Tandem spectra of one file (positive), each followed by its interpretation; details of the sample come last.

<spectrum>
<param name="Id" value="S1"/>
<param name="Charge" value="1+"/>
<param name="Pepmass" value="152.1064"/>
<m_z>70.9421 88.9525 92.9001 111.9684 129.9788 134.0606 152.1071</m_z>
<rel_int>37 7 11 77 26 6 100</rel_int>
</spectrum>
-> Reads as inorganic or metal-containing ion. RT = 51 s

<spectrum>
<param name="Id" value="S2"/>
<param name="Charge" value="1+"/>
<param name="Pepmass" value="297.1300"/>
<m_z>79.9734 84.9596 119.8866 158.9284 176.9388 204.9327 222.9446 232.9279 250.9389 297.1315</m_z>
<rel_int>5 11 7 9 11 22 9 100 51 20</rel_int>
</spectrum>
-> Reads as inorganic or metal-containing ion. RT = 237 s

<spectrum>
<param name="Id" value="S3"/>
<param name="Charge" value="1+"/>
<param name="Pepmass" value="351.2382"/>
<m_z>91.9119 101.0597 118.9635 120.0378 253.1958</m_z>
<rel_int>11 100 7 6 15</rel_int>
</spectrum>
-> Ranked ion formulas (unconfirmed): C17H35O7+ (45% of fragment height). Small ions: 101.0597 C5H9O2+. RT = 254 s

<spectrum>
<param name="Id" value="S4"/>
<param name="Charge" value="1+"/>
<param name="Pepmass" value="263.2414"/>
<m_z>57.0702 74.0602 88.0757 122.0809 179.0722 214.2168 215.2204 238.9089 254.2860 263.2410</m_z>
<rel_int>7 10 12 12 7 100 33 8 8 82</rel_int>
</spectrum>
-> Ion formula probably C14H32NO3+. What was isolated is the M+1 isotope of that ion. RT = 263 s

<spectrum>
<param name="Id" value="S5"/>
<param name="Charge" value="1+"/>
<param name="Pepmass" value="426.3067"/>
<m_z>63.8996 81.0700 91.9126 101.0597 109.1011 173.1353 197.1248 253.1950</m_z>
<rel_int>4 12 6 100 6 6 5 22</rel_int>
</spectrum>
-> Ranked ion formulas (unconfirmed): C20H44NO8+ (54% of fragment height). Small ions: 109.1011 C8H13+, 101.0597 C5H9O2+, 81.0700 C6H9+. RT = 280 s

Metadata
Species: Homo sapiens
Mass spectrometer: Q Exactive
Study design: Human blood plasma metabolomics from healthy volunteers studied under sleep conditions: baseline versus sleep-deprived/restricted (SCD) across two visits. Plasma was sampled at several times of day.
Clinical group: sleep deprivation
Extract: methanol-water (4:1)
Material: blood plasma
Time: Visit1
Method: C18 positive mode Q Exactive
Sampling clock time: 11:15
Data set: ONR Primary - Human-Plasma
MassIVE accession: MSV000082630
